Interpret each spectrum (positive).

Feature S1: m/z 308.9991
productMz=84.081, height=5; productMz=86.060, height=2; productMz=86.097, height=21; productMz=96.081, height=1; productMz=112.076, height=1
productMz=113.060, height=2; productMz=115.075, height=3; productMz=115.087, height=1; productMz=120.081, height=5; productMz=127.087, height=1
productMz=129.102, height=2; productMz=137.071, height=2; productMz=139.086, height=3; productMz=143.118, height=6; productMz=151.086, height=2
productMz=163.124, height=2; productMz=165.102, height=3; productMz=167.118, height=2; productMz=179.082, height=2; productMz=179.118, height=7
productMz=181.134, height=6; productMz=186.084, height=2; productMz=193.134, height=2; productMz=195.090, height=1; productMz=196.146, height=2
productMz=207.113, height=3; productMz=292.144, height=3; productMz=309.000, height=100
Fragments with one fitting formula: 96.081 C6H10N+, 86.097 C5H12N+, 86.060 C4H8NO+, 84.081 C5H10N+. Possible markers: 86.097 (leucine or isoleucine immonium), 84.081 (lysine or pipecolate immonium). RT = 2.3 min

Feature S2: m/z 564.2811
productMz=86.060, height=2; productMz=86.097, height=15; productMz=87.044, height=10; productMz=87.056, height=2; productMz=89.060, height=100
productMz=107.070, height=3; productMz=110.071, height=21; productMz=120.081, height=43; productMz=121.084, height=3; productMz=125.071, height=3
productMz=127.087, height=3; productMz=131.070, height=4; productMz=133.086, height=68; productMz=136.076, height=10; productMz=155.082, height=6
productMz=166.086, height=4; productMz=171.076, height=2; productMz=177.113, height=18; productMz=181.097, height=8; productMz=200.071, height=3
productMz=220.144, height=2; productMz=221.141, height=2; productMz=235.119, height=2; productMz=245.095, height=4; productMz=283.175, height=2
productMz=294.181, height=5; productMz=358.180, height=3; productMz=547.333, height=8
Best ion formula, uncertain: C27H43NNaO10+. The call may need more than this one scan. Estimated probability 0.53. RT = 2.3 min.
Chance of each structure for C27H43NO10 [M+Na]+: CC(=O)OC(C)C=CC(=O)NC1CC(C)C(CC=C(C)C=CC2OC(C)(O)C(O)C(O)(CO)C2O)OC1C: 0.17; other: 0.83

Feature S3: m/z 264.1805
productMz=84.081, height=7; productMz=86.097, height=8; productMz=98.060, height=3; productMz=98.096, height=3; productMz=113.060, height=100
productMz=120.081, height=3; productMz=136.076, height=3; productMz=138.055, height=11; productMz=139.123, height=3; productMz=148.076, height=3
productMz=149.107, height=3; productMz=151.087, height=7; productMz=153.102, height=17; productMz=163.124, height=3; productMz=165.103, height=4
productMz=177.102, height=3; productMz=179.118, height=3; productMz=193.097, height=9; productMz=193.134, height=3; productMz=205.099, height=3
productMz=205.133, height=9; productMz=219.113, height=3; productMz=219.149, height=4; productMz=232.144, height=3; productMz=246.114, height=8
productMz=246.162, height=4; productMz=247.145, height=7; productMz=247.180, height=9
Fragments with one fitting formula: 86.097 C5H12N+, 84.081 C5H10N+. Ranked ion formulas (unconfirmed): C12H26NO5+ (39% of fragment height). RT = 2.3 min

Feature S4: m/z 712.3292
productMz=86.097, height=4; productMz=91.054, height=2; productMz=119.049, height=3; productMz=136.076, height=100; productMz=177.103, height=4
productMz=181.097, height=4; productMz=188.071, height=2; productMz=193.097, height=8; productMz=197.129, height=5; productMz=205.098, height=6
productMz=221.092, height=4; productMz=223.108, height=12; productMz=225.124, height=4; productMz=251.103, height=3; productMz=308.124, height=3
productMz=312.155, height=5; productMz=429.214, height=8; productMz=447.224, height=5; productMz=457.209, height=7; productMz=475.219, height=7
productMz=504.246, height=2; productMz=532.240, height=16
Peaks explained: 532.240 C25H34N5O8+, 136.076 C8H10NO+. C34H46N7O10+; most likely C34H45N7O10 as [M+H]+. No structure assigned. Estimated probability 0.88. RT = 2.3 min.
Chance of each structure for C34H45N7O10 [M+H]+: CC(C)CC(NC(=O)C1CCC(=O)N1)C(=O)NC(CO)C(=O)NC(Cc1ccc(O)cc1)C(=O)NCC(=O)NC(Cc1ccc(O)cc1)C(N)=O (in silico): 0.11; CCC(C)C(NC(=O)C1CCC(=O)N1)C(=O)NC(CO)C(=O)NC(Cc1ccc(O)cc1)C(=O)NCC(=O)NC(Cc1ccc(O)cc1)C(N)=O (in silico): 0.03; other: 0.86

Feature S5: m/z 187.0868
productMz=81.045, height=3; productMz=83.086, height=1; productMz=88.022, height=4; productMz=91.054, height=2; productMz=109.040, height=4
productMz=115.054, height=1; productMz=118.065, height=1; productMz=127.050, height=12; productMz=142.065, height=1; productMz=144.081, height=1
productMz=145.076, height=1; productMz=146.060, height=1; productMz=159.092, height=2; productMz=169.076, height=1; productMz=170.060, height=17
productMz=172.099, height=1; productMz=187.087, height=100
Losses from the precursor: NH3 to 170.060, CO to 159.092, C6H6 to 109.040. C11H11N2O+; most likely C11H10N2O as [M+H]+. No structure assigned. Estimated probability 0.86. RT = 2.4 min

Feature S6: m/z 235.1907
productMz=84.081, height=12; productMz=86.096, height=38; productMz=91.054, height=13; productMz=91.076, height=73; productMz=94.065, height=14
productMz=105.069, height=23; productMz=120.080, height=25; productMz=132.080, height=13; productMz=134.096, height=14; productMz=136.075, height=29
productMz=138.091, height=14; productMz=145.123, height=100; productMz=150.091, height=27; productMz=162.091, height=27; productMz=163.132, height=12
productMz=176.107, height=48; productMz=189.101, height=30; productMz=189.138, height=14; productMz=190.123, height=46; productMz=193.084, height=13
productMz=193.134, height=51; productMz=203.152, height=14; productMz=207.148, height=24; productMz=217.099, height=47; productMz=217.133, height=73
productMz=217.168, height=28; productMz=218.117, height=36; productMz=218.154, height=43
Fragments with one fitting formula: 134.096 C9H12N+, 132.080 C9H10N+, 120.080 C8H10N+, 94.065 C6H8N+, 91.076 C4H11O2+, 86.096 C5H12N+, 84.081 C5H10N+. Possible markers: 120.080 (phenylalanine immonium), 86.096 (leucine or isoleucine immonium). RT = 2.4 min

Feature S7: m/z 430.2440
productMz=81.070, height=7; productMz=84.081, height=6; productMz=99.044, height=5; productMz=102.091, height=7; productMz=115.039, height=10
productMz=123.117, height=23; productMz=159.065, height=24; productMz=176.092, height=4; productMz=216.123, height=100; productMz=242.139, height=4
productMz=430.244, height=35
Main product ions: 216.123 C10H18NO4+, 159.065 C7H11O4+, 123.117 C9H15+, 115.039 C5H7O3+, 102.091 C5H12NO+, 81.070 C6H9+. [M+H]+ of C21H35NO8, probably COC(=O)CCC(=O)OCCN1C(C)(C)CC(OC(=O)CCC(=O)OC)CC1(C)C. Likely class: Carboxylic acids and derivatives. Estimated probability 0.78. RT = 2.4 min.
Chance of each structure for C21H35NO8 [M+H]+: COC(=O)CCC(=O)OCCN1C(C)(C)CC(OC(=O)CCC(=O)OC)CC1(C)C: 0.78; other: 0.22

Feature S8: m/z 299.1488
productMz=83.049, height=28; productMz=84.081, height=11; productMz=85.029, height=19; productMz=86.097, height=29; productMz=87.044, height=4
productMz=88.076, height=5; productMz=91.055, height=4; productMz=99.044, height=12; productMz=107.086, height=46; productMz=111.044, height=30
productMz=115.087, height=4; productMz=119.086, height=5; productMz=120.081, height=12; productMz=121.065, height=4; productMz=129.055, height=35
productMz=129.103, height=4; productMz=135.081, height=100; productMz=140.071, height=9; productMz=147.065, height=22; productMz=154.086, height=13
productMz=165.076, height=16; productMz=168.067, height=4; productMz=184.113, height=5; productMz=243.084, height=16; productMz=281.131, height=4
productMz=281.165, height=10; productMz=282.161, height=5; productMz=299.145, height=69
Fragments with one fitting formula: 140.071 C7H10NO2+, 120.081 C8H10N+, 107.086 C8H11+, 99.044 C5H7O2+, 86.097 C5H12N+, 85.029 C4H5O2+, 84.081 C5H10N+, 83.049 C5H7O+. Possible markers: 86.097 (leucine or isoleucine immonium). RT = 2.4 min

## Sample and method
Sample origin: Homo sapiens
MS platform: Q Exactive
Preparation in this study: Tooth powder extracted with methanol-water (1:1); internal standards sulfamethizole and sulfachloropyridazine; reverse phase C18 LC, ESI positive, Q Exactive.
Clinical group: no disease reported
Material: tooth powder
Extract: methanol-water (1:1)
Method: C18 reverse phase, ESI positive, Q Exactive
Title: phase2 1000 teeth
Tags: Teeth, Stains
